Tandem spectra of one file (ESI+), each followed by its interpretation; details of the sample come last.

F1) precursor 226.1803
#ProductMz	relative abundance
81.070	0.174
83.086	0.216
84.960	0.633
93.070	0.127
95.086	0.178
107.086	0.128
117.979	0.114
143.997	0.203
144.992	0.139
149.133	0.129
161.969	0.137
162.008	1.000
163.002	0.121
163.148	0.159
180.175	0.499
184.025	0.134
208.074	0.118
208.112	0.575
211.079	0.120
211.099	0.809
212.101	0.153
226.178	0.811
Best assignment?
Ion C13H24NO2+, likely [M+H]+ of C13H23NO2; structure open. tR 3.0 min.

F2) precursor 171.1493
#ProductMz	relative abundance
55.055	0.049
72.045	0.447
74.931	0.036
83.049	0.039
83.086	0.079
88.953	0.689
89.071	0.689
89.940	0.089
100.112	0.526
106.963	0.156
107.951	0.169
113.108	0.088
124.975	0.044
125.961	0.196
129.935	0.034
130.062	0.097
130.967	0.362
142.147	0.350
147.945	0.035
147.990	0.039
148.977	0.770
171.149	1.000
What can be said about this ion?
Ion C9H19N2O+, likely [M+H]+ of C9H18N2O; structure open. tR 3.0 min.

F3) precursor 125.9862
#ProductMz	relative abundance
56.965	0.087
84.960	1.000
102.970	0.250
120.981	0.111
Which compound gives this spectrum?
Reads as calcium adduct ion (CaC3H4NO2+). tR 3.1 min.

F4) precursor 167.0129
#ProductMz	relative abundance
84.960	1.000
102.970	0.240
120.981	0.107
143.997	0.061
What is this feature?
Reads as calcium adduct ion (CaC5H7N2O2+). tR 3.1 min.

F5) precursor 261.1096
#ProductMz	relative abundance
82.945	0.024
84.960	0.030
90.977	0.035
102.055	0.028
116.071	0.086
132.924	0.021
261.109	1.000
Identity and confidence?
Best ion formula, uncertain: C13H18NaO4+. This scan alone may not settle the call. tR 3.1 min.

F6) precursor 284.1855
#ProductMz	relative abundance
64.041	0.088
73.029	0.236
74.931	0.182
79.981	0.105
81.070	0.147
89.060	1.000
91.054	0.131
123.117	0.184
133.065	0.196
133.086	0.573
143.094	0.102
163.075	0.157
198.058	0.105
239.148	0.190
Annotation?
Best ion formula, uncertain: C15H26NO4+. This scan alone may not settle the call. tR 3.1 min.
Peak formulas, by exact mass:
  133.065: C9H9O+
  123.117: C9H15+
  91.054: C7H7+
  81.070: C6H9+
  73.029: C3H5O2+

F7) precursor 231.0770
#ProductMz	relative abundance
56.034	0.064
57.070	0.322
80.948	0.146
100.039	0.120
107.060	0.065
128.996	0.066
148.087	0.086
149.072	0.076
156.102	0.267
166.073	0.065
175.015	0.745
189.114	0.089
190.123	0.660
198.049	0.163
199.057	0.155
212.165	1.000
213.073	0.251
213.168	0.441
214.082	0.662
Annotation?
Precursor loses C4H8 to 175.015. Low-mass fragments fit 107.060 C6H7N2+, 57.070 C4H9+. tR 3.2 min.

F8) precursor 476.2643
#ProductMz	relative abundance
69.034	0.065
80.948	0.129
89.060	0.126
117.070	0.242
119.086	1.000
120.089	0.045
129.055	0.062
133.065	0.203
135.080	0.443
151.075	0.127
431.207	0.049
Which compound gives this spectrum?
Low-mass fragments fit 119.086 C9H11+, 117.070 C9H9+, 89.060 C4H9O2+, 69.034 C4H5O+. tR 3.2 min.

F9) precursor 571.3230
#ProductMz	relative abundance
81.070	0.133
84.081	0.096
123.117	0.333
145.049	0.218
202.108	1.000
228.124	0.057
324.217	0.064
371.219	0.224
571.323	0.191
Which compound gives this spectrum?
Low-mass fragments fit 123.117 C9H15+, 84.081 C5H10N+, 81.070 C6H9+. Candidate ion formulas, none certain: C28H47N2O10+ 0.14. tR 3.2 min.

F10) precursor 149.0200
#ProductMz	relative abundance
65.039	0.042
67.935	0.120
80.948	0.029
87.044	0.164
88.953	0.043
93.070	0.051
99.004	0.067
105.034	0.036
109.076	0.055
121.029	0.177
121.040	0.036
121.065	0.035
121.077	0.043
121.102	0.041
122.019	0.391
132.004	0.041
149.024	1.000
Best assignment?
Low-mass fragments fit 65.039 C5H5+. tR 3.2 min.

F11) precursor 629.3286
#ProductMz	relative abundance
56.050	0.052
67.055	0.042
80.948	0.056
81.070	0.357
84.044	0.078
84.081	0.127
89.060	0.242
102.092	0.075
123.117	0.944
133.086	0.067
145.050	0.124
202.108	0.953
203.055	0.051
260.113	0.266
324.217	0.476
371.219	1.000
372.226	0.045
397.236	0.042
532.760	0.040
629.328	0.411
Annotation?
Low-mass fragments fit 123.117 C9H15+, 89.060 C4H9O2+, 84.081 C5H10N+, 84.044 C4H6NO+, 81.070 C6H9+, 56.050 C3H6N+. Commonly read as 89.060 (polyethylene glycol unit), though other structures fit. tR 3.2 min.

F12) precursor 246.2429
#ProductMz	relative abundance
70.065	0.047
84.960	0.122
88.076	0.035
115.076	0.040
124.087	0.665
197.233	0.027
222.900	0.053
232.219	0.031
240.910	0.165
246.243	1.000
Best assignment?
Best ion formula, uncertain: C14H32NO2+. tR 3.2 min.

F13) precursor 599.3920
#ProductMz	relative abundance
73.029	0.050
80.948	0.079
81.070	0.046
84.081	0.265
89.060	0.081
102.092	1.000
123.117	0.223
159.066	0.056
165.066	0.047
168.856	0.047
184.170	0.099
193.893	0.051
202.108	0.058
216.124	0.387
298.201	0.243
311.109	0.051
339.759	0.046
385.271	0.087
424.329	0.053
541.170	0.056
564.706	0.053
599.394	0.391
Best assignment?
Low-mass fragments fit 123.117 C9H15+, 89.060 C4H9O2+, 84.081 C5H10N+, 73.029 C3H5O2+. Commonly read as 84.081 (lysine or pipecolate immonium), though other structures fit. tR 3.2 min.

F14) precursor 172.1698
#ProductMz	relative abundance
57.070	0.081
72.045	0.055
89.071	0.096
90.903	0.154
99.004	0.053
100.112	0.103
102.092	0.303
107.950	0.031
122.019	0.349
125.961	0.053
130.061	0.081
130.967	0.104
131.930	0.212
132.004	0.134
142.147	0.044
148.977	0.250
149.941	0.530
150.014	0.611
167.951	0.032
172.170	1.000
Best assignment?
Ion C10H22NO+, likely [M+H]+ of C10H21NO; structure open. Some main peaks are unassigned, so the spectrum may be mixed. tR 3.2 min.

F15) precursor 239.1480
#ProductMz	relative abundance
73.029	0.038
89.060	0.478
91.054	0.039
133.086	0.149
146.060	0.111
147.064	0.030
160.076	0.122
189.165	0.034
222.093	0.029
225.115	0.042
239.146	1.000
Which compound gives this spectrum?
Low-mass fragments fit 91.054 C7H7+, 89.060 C4H9O2+. Commonly read as 89.060 (polyethylene glycol unit), though other structures fit. Candidate ion formulas, none certain: C10H23O6+ 0.20. tR 3.3 min.

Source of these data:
Source given for the study: environmental samples
Acquired on: Q Exactive
Preparation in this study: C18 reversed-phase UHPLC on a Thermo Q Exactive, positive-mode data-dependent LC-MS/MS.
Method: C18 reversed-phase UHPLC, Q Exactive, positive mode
Dataset: EMP 500 Metabolomics
Repository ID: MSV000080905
